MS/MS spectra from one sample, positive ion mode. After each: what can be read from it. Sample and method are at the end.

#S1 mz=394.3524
89.0584, 16 / 113.1302, 6 / 128.1431, 10 / 133.0880, 8 / 173.0128, 7 / 177.1088, 6 / 183.2264, 8 / 195.1221, 26 "C8H19O5+" / 196.1293, 9 / 245.1531, 10 / 272.2633, 8 / 324.3247, 7 / 351.9737, 10 / 352.2982, 9 / 377.3234, 100 "C21H45O5+ loss of NH3" / 378.3279, 22 / 380.9164, 7 / 392.3002, 7
Result: Ion formula probably C21H48NO5+. Eluted at 422 s.
Chance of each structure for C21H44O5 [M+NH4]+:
- 38% 2-[2-[2-(2-tridecoxyethoxy)ethoxy]ethoxy]ethanol, CCCCCCCCCCCCCOCCOCCOCCOCCO
- 62% something else

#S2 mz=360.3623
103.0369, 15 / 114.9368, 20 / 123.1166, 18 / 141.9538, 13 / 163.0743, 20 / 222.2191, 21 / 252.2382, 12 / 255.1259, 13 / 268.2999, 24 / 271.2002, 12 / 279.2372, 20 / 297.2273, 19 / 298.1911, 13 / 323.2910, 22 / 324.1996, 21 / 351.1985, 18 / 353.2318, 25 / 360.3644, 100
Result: Ion formula probably C25H46N+. Some main peaks are unassigned, so the spectrum may be mixed. Eluted at 437 s.

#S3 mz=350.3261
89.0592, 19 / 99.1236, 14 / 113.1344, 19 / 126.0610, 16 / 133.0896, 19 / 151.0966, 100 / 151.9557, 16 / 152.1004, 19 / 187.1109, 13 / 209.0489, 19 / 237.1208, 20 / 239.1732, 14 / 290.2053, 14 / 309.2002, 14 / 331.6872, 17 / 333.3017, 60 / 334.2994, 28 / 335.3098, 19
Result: Tentatively 2-[2-(2-tridecoxyethoxy)ethoxy]ethanol, CCCCCCCCCCCCCOCCOCCOCCO or a related isomer (C19H40O4, [M+NH4]+). Some main peaks are unassigned, so the spectrum may be mixed. Eluted at 426 s.

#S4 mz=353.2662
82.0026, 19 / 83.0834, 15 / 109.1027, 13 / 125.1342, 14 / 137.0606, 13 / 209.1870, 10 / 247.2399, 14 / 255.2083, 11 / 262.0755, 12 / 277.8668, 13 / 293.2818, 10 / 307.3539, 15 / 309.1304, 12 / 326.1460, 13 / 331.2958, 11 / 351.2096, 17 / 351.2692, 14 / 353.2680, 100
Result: Composition C19H38NaO4+; not identified further. Another ion of the same compound would help confirm this. Eluted at 443 s.

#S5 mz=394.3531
89.0574, 6 / 108.0732, 6 / 111.1220, 8 / 133.0500, 8 "C5H9O4+" / 133.0860, 15 / 149.0245, 8 / 178.1122, 6 / 195.1222, 32 "C8H19O5+" / 196.1263, 17 / 221.1357, 7 / 234.0362, 6 / 273.1318, 6 / 339.2206, 6 / 368.7088, 6 / 377.3263, 100 "C21H45O5+ loss of NH3" / 378.3293, 38 / 379.2847, 6 / 392.3221, 7
Result: Likely formula C21H44O5 ([M+NH4]+, ion C21H48NO5+). A better scan would help confirm this. Eluted at 424 s.
Chance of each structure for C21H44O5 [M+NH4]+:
- 19% 2-[2-[2-(2-tridecoxyethoxy)ethoxy]ethoxy]ethanol, CCCCCCCCCCCCCOCCOCCOCCOCCO
- 8% 2-[2-[2-[2-(11-methyldodecoxy)ethoxy]ethoxy]ethoxy]ethanol, CC(C)CCCCCCCCCCOCCOCCOCCOCCO
- 3% CCCCCCCCCC(C)CCOCCOCCOCCOCCO (in silico)
- 70% something else

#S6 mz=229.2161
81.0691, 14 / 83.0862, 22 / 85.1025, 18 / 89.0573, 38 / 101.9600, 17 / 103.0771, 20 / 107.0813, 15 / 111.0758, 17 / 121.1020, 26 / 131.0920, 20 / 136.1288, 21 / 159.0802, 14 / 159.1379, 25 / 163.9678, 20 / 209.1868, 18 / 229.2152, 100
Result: Likely formula C14H28O2 ([M+H]+, ion C14H29O2+). Eluted at 434 s.

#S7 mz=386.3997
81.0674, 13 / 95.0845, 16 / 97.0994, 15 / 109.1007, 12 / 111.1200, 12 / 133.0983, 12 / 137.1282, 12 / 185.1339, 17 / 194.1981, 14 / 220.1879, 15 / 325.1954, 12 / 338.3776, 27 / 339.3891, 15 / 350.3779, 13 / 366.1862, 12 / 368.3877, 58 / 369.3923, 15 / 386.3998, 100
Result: Ion formula probably C24H52NO2+. Eluted at 466 s.

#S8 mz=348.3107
95.0857, 19 "C7H11+" / 96.0884, 8 / 109.1027, 11 / 110.1068, 6 / 111.1170, 9 "C8H15+" / 112.0291, 7 / 127.1122, 7 "C8H15O+" / 221.2272, 6 "C16H29+" / 222.2411, 7 / 239.2366, 78 "C16H31O+" / 240.2387, 23 / 248.0031, 7 / 257.2468, 9 "C16H33O2+ loss of C3H9NO2" / 313.2747, 100 "C19H37O3+ loss of H2O + NH3" / 314.2751, 34 / 331.2839, 70 "C19H39O4+ loss of NH3" / 331.3506, 6 / 332.2854, 13
Result: Tentatively the lipid MG 16:0 (C19H38O4, [M+NH4]+). Eluted at 448 s.

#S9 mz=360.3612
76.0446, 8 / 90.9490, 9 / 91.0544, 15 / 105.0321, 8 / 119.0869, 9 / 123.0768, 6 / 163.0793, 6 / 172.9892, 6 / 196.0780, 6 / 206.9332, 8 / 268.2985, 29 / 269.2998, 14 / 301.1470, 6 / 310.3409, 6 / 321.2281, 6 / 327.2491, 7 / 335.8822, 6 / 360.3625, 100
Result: Tentatively Cetalkonium, CCCCCCCCCCCCCCCC[N+](C)(C)Cc1ccccc1 or a related isomer (C25H46N, [M]+). Eluted at 433 s.

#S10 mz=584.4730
89.0597, 12 "C4H9O2+" / 122.1061, 10 / 125.0963, 10 "C8H13O+" / 127.1481, 10 "C9H19+" / 133.0859, 40 "C6H13O3+" / 134.0897, 10 / 207.0475, 12 / 221.1385, 18 "C10H21O5+" / 222.1477, 11 "C13H20NO2+" / 280.2543, 10 / 295.1844, 13 / 372.2231, 14 "C15H34NO9+" / 446.3005, 11 / 567.4470, 68 "C30H63O9+ loss of NH3" / 568.4451, 39 "C29H62NO9+ loss of CH4" / 569.4609, 15 / 572.3563, 10 / 584.4744, 100 "precursor"
Result: Ion formula probably C30H66NO9+. Eluted at 453 s.

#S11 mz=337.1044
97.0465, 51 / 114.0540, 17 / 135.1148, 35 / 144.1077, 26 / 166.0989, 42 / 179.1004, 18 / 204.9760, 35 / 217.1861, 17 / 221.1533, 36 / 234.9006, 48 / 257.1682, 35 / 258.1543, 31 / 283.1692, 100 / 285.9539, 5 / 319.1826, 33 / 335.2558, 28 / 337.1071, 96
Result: Ion formula probably C18H18NaO5+. A better scan would help confirm this. Eluted at 444 s.

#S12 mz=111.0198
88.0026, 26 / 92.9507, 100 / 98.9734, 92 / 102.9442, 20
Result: Ion formula probably C2H8O3P+. A better scan would help confirm this. Some main peaks are unassigned, so the spectrum may be mixed. Eluted at 489 s.

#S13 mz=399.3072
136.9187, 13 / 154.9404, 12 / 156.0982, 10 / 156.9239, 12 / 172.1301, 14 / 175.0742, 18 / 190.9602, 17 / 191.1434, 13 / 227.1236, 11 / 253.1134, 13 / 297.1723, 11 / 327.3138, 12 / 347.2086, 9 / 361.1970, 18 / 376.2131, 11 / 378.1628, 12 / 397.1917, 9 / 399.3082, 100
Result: Composition C21H44NaO5+; not identified further. Another ion of the same compound would help confirm this. Eluted at 428 s.

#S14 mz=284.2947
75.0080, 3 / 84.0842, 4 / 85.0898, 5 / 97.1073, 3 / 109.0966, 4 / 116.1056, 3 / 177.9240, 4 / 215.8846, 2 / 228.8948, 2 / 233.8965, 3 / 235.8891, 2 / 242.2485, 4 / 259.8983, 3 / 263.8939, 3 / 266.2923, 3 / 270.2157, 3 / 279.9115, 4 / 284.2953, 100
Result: Likely formula C18H37NO ([M+H]+, ion C18H38NO+). Eluted at 527 s.

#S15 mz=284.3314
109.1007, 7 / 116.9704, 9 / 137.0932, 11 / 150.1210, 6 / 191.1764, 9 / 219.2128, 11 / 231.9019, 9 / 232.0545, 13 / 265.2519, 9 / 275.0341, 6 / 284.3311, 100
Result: Ion formula probably C19H42N+. Eluted at 443 s.

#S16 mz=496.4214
89.0597, 21 / 105.9981, 6 / 133.0860, 32 / 135.0923, 5 / 177.1133, 15 / 195.1236, 7 "C8H19O5+" / 197.2220, 8 / 221.1300, 6 / 239.1489, 9 "C10H23O6+" / 265.1614, 6 / 283.1762, 15 "C12H27O7+" / 285.2790, 6 / 329.3040, 8 / 479.3943, 100 "C26H55O7+ loss of NH3" / 480.3994, 34 / 481.3997, 6 / 494.3554, 6 / 496.4203, 72 "precursor"
Result: Tentatively 3,6,9,12,15,18-Hexaoxadotriacontan-1-ol, CCCCCCCCCCCCCCOCCOCCOCCOCCOCCOCCO or a related isomer (C26H54O7, [M+NH4]+). Eluted at 456 s.
Chance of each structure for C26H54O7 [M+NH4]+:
- 63% 3,6,9,12,15,18-Hexaoxadotriacontan-1-ol, CCCCCCCCCCCCCCOCCOCCOCCOCCOCCOCCO
- 37% something else

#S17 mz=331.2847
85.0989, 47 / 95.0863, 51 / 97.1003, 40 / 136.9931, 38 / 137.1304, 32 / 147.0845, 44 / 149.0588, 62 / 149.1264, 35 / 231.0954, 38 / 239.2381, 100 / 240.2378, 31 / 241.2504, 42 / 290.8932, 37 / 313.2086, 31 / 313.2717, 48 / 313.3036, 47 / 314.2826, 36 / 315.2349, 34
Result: Likely formula C19H38O4 ([M+H]+, ion C19H39O4+). Eluted at 450 s.

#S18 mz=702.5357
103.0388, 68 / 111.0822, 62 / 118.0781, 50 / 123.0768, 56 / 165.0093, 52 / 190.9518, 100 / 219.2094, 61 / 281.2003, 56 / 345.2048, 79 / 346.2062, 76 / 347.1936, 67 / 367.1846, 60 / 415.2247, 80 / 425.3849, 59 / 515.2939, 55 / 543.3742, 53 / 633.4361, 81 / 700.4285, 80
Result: Ion formula probably C35H76NO12+. A better scan would help confirm this. Some main peaks are unassigned, so the spectrum may be mixed. Eluted at 426 s.

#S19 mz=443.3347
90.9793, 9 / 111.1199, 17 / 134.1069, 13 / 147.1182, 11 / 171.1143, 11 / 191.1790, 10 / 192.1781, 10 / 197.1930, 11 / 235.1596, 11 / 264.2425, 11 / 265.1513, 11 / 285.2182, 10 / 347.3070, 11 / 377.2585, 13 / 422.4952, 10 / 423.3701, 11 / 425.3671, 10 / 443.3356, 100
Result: Composition C23H48NaO6+; not identified further. Another ion of the same compound would help confirm this. Eluted at 426 s.

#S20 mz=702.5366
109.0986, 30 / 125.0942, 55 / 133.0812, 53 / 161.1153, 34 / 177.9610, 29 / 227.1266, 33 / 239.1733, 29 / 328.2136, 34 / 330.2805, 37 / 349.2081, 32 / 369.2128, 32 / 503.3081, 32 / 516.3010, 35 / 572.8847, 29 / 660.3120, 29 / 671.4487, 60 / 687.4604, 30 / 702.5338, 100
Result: Ion formula probably C35H76NO12+. A better scan would help confirm this. Some main peaks are unassigned, so the spectrum may be mixed. Eluted at 424 s.

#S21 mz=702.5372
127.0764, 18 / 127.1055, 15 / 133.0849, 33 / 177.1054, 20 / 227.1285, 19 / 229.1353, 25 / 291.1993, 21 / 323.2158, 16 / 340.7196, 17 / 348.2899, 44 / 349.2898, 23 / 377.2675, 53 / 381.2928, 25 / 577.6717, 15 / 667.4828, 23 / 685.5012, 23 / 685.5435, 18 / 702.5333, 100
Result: Ion formula probably C35H76NO12+. A better scan would help confirm this. Eluted at 430 s.

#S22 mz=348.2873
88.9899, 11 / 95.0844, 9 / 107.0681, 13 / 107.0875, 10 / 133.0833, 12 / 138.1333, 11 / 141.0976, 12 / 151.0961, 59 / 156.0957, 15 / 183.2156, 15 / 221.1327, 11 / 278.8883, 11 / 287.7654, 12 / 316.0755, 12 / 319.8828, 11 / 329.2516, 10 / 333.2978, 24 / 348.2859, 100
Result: Composition C20H39NNaO2+; not identified further. Another ion of the same compound would help confirm this. Eluted at 433 s.

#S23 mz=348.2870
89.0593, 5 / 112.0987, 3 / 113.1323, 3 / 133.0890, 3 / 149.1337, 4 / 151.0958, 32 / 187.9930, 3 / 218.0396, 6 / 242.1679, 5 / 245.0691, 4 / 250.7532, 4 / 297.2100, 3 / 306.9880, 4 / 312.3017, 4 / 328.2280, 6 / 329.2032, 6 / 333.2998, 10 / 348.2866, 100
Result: Composition C20H39NNaO2+; not identified further. Another ion of the same compound would help confirm this. Eluted at 431 s.

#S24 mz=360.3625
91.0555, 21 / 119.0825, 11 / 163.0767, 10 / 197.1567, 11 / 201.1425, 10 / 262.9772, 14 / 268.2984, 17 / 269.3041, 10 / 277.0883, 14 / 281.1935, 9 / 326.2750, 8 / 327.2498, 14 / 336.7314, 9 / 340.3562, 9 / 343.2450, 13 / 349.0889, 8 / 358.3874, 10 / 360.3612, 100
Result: Ion formula probably C25H46N+. Eluted at 434 s.

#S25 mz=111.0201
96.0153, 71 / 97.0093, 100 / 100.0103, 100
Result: Ion formula probably C2H8O3P+. Some main peaks are unassigned, so the spectrum may be mixed. Eluted at 446 s.

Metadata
Study organism: Homo sapiens
MS platform: maXis
Preparation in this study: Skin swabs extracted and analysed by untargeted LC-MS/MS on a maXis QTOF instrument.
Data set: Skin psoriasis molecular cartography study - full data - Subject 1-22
